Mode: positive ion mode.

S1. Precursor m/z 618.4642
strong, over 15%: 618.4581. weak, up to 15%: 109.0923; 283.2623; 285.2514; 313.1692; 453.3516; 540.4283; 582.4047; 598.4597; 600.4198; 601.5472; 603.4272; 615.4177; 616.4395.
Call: Precursor loses HF to 598.4597. Eluted at 1980 s.

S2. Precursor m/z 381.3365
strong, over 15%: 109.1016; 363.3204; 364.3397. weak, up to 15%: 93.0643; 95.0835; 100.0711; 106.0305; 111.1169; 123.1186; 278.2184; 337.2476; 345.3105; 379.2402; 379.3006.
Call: Tentative composition C24H45O3+. Eluted at 1763 s.
Peak assignments: 363.3204 = C24H43O2+ (loss of H2O) | 345.3105 = C24H41O+ (loss of 2 H2O) | 111.1169 = C8H15+ | 109.1016 = C8H13+ | 95.0835 = C7H11+

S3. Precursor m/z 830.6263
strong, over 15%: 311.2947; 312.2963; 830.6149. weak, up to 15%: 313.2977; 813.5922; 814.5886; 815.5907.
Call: Tentatively CCCCCCCCCCCCCCCCCC(=O)OCCOCCOCCOCCOCCOCCOCCOCCOCCOCCOCCOCCO or a related isomer (C42H84O14, [M+NH4]+). Likely class: Fatty Acyls. Eluted at 1988 s.
Ranked candidates for C42H84O14 [M+NH4]+: 0.68 CCCCCCCCCCCCCCCCCC(=O)OCCOCCOCCOCCOCCOCCOCCOCCOCCOCCOCCOCCO | 0.32 other
Peak assignments: 830.6149 = C42H88NO14+ (precursor) | 814.5886 = C41H84NO14+ (loss of CH4) | 813.5922 = C42H85O14+ (loss of NH3) | 311.2947 = C20H39O2+

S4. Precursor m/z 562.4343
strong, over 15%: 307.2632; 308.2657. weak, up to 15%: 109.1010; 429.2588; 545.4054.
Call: Tentatively CCCCCC=CCC=CCCCCCCCC(=O)OCCOCCOCCOCCOCCOCCO or a related isomer (C30H56O8, [M+NH4]+). Likely class: Fatty Acyls. Eluted at 1788 s.
Ranked candidates for C30H56O8 [M+NH4]+: 0.65 CCCCCC=CCC=CCCCCCCCC(=O)OCCOCCOCCOCCOCCOCCO | 0.35 other
Peak assignments: 545.4054 = C30H57O8+ (loss of NH3) | 307.2632 = C20H35O2+

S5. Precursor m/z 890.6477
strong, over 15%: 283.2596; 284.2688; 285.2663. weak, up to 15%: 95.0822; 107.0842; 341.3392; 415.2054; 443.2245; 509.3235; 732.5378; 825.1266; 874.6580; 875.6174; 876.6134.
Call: C48H93NO11P+; most likely C48H89O11P as [M+NH4]+. No structure assigned. Eluted at 1842 s.
Ranked candidates for C48H89O11P [M+NH4]+: 0.10 CCCCC=CCCCCCCCC(=O)OCC(COP(=O)(O)OCC(CO)OC(=O)CCCCCCCCCCC)OC(=O)CCCCCCCC=CCCCCCC | 0.06 CCCCC=CCCCCCCCC(=O)OCC(COP(=O)(O)OCC(CO)OC(=O)CCCCCCCCCCCCC)OC(=O)CCCCCCCC=CCCCC | 0.04 CCCCC=CCCCCCCCC(=O)OC(CO)COP(=O)(O)OCC(COC(=O)CCCCCCCCCCC)OC(=O)CCCCCCCC=CCCCCCC | 0.04 CCCCCC=CCC=CCCCCCCCC(=O)OCC(COP(=O)(O)OCC(CO)OC(=O)CCCCCCCCCCC)OC(=O)CCCCCCCCCCC | 0.76 other
Peak assignments: 732.5378 = C36H79NO11P+ (loss of C12H14) | 509.3235 = C25H50O8P+ | 341.3392 = C22H45O2+ | 283.2596 = C18H35O2+ | 107.0842 = C8H11+

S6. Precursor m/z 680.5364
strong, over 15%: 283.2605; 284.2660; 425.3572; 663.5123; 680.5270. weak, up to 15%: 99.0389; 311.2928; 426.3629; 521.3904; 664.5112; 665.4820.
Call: Ranked ion formulas (unconfirmed): C42H70N3O4+, score 0.19. Eluted at 1962 s.

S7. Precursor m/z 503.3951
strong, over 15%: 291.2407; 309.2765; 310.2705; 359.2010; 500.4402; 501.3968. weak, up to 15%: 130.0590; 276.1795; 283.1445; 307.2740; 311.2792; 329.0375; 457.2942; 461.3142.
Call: The ion is C28H55O7+. This ion alone may not settle the call. Eluted at 1899 s.

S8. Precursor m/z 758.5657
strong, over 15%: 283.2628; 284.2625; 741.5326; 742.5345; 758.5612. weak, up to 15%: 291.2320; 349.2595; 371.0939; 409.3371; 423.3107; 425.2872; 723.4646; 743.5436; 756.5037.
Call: Precursor loses NH3 to 741.5326. Ranked ion formulas (unconfirmed): C42H81NO8P+, score 0.17. Eluted at 1838 s.

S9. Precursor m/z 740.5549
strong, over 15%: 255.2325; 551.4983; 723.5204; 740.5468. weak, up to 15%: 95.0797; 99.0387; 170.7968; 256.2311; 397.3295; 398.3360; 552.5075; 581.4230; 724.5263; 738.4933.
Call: Precursor loses NH3 to 723.5204. Ranked ion formulas (unconfirmed): C42H79NO7P+, score 0.12. Eluted at 1827 s.

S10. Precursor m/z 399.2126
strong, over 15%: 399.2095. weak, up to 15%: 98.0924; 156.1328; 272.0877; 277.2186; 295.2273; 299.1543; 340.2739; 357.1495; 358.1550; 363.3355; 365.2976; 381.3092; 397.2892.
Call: Tentative composition C23H31N2O2S+. This scan alone may not settle the call. Eluted at 1808 s.

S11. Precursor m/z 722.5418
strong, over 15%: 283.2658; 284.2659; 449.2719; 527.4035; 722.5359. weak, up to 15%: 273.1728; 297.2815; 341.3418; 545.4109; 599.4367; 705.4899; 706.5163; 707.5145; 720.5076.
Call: Tentative composition C36H77NNaO11+. This ion alone may not settle the call. Eluted at 1965 s.

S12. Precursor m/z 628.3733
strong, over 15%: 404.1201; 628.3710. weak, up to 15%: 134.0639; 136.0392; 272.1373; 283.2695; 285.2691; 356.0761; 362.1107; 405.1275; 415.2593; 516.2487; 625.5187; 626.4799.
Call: [M+H]+ of C38H49N3O5; probably Bemotrizinol, CCCCC(CC)COc1ccc(-c2nc(-c3ccc(OC)cc3)nc(-c3ccc(OCC(CC)CCCC)cc3O)n2)c(O)c1 or a near isomer. Likely class: Phenol ethers. Eluted at 1964 s.
Ranked candidates for C38H49N3O5 [M+H]+: 0.13 Bemotrizinol, CCCCC(CC)COc1ccc(-c2nc(-c3ccc(OC)cc3)nc(-c3ccc(OCC(CC)CCCC)cc3O)n2)c(O)c1 | 0.04 CCCCC(CC)COc1cc(O)cc(-c2nc(-c3ccc(OC)cc3)nc(-c3ccc(OCC(CC)CCCC)cc3O)n2)c1 | 0.03 CCC(CC)CC(C)Oc1ccc(-c2nc(-c3ccc(OC)cc3)nc(-c3ccc(OC(C)CC(CC)CC)cc3O)n2)c(O)c1 | 0.80 other
Peak assignments: 628.3710 = C38H50N3O5+ (precursor) | 516.2487 = C30H34N3O5+ (loss of C8H16) | 404.1201 = C22H18N3O5+ | 362.1107 = C20H16N3O4+ | 272.1373 = C15H18N3O2+ | 136.0392 = C7H6NO2+

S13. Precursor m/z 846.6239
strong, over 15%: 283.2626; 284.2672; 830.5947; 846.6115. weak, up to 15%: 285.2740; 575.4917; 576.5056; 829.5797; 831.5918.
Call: Tentatively CCCCCCCCCCCCCCCC(=O)OCCOCCOCCOCCOCCOCCOCCOCCOCCOCCOCCOCCOCCO or a related isomer (C42H84O15, [M+NH4]+). Eluted at 1845 s.
Ranked candidates for C42H84O15 [M+NH4]+: 0.67 CCCCCCCCCCCCCCCC(=O)OCCOCCOCCOCCOCCOCCOCCOCCOCCOCCOCCOCCOCCO | 0.33 other
Peak assignments: 846.6115 = C42H88NO15+ (precursor) | 829.5797 = C42H85O15+ (loss of NH3) | 575.4917 = C33H67O7+ | 283.2626 = C18H35O2+

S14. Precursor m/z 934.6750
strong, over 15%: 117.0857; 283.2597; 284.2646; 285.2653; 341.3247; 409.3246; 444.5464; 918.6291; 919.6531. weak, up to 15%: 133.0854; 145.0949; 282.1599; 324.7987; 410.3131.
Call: Tentative composition C50H97NO12P+. This scan alone may not settle the call. Eluted at 1837 s.
Peak assignments: 918.6291 = C49H93NO12P+ (loss of CH4) | 283.2597 = C18H35O2+

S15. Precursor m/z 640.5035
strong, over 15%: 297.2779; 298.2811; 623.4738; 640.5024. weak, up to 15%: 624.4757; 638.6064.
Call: C33H70NO10+; most likely C33H66O10 as [M+NH4]+. No structure assigned. Likely class: Fatty Acyls. Eluted at 1918 s.
Ranked candidates for C33H66O10 [M+NH4]+: 0.20 CCCCCCCCCCCCCCCCC(=O)OCCOCCOCCOCCOCCOCCOCCOCCO (in silico) | 0.80 other
Peak assignments: 640.5024 = C33H70NO10+ (precursor) | 623.4738 = C33H67O10+ (loss of NH3) | 297.2779 = C19H37O2+

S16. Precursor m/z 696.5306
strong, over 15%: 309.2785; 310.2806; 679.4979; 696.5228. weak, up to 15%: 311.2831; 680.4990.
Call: Tentatively CCCCCCCCC=CCCCCCCCC(=O)OCCOCCOCCOCCOCCOCCOCCOCCOCCO or a related isomer (C36H70O11, [M+NH4]+). Likely class: Fatty Acyls. Eluted at 1883 s.
Ranked candidates for C36H70O11 [M+NH4]+: 0.57 CCCCCCCCC=CCCCCCCCC(=O)OCCOCCOCCOCCOCCOCCOCCOCCOCCO | 0.43 other
Peak assignments: 696.5228 = C36H74NO11+ (precursor) | 680.4990 = C35H70NO11+ (loss of CH4) | 679.4979 = C36H71O11+ (loss of NH3) | 309.2785 = C20H37O2+

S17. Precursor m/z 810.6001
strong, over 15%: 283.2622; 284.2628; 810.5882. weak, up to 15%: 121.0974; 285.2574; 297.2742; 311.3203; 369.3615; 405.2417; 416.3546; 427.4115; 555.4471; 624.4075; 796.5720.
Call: Tentative composition C40H85NNaO13+. This ion alone may not settle the call. Eluted at 1958 s.
Peak assignments: 810.5882 = C40H85NNaO13+ (precursor) | 427.4115 = C27H55O3+ | 416.3546 = C27H46NO2+ | 297.2742 = C19H37O2+ | 285.2574 = C21H33+ | 283.2622 = C18H35O2+

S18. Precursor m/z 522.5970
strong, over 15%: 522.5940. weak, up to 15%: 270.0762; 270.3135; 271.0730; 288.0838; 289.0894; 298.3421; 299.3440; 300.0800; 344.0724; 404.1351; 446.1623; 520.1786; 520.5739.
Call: Tentative composition C36H76N+. Eluted at 1866 s.

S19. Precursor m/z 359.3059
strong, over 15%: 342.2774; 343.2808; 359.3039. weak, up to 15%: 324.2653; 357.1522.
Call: Tentatively the lipid FA 20:5 amide of 1,3-diaminopropane (C23H38N2O, [M+H]+). Eluted at 1794 s.
Peak assignments: 359.3039 = C23H39N2O+ (precursor) | 342.2774 = C23H36NO+ (loss of NH3) | 324.2653 = C23H34N+ (loss of H2O + NH3)

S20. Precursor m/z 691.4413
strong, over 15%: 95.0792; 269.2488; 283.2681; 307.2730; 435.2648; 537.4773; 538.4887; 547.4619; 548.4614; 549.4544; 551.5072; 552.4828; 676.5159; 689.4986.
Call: Tentative composition C34H68KO11+. This ion alone may not settle the call. Eluted at 1870 s.

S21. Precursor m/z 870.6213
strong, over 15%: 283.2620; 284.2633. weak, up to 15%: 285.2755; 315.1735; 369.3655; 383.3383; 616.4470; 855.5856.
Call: Tentative composition C48H89NO10P+. Eluted at 1898 s.
Peak assignments: 285.2755 = C18H37O2+ | 283.2620 = C18H35O2+

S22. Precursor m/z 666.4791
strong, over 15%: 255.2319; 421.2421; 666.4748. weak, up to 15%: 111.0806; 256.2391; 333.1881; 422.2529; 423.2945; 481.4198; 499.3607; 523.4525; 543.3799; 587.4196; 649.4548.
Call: No annotation. Eluted at 1790 s.

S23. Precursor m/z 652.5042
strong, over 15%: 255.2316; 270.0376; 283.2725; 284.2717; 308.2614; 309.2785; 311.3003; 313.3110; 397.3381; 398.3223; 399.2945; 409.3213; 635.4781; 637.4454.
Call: Tentative composition C34H70NO10+. This ion alone may not settle the call. Eluted at 1844 s.

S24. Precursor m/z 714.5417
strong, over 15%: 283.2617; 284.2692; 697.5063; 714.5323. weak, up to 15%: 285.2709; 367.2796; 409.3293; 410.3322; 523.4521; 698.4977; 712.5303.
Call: Precursor loses NH3 to 697.5063. Ranked ion formulas (unconfirmed): C40H77NO7P+, score 0.35. Eluted at 1843 s.

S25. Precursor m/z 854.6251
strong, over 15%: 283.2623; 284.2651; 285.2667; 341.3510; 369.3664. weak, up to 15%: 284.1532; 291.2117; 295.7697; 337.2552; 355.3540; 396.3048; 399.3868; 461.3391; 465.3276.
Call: Tentative composition C42H89NNaO14+. This ion alone may not settle the call. Eluted at 1952 s.
Peak assignments: 355.3540 = C23H47O2+ | 337.2552 = C17H37O6+ | 291.2117 = C22H27+ | 283.2623 = C18H35O2+

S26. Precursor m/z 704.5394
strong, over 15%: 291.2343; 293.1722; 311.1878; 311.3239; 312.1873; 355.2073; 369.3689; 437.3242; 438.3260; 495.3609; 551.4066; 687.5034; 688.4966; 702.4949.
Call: Precursor loses NH3 to 687.5034. Eluted at 1855 s.

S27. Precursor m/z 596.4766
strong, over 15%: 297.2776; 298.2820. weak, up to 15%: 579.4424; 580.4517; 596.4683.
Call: Precursor loses NH3 to 579.4424. Ranked ion formulas (unconfirmed): C37H62N3O3+, score 0.08. Eluted at 1922 s.

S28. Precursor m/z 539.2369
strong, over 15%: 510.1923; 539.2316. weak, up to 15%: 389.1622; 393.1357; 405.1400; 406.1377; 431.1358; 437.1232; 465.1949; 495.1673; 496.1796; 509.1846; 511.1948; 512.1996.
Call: C36H31N2O3+; most likely C36H30N2O3 as [M+H]+. No structure assigned. Likely class: Benzopyrans. Eluted at 1779 s.
Ranked candidates for C36H30N2O3 [M+H]+: 0.24 CCN(c1ccc(C)cc1)c1ccc2c(c1)Oc1cc(C)c(Nc3ccccc3)cc1C21OC(=O)c2ccccc21 | 0.18 CCN(c1ccc2c(c1)Oc1cc(C)c(Nc3ccccc3)cc1C21OC(=O)c2ccccc21)c1ccccc1C | 0.04 CCN(c1ccccc1)c1ccc2c(c1)Oc1cc(C)c(Nc3ccc(C)cc3)cc1C21OC(=O)c2ccccc21 | 0.54 other
Peak assignments: 539.2316 = C36H31N2O3+ (precursor) | 509.1846 = C34H25N2O3+ (loss of C2H6) | 495.1673 = C33H23N2O3+ (loss of C3H8) | 465.1949 = C33H25N2O+ (loss of C3H6O2) | 437.1232 = C30H17N2O2+ (loss of C6H14O) | 431.1358 = C28H19N2O3+ (loss of C8H12) | 405.1400 = C30H17N2+ (loss of C6H14O3) | 393.1357 = C29H17N2+ (loss of C7H14O3) | 389.1622 = C27H21N2O+ (loss of C9H10O2)

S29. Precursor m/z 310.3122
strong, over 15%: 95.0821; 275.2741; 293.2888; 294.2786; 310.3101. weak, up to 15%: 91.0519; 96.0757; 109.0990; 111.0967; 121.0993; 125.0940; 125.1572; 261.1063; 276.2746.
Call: Tentative composition C20H40NO+. Eluted at 1908 s.

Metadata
Organism: Bacteria (unidentified marine isolate)
Mass spectrometer: micrOTOF-Q II
Extract: ethyl acetate
Medium: A1 liquid medium
Method: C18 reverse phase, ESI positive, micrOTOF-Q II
Material: bacterial culture extract
Insecticidal activity class: B
Data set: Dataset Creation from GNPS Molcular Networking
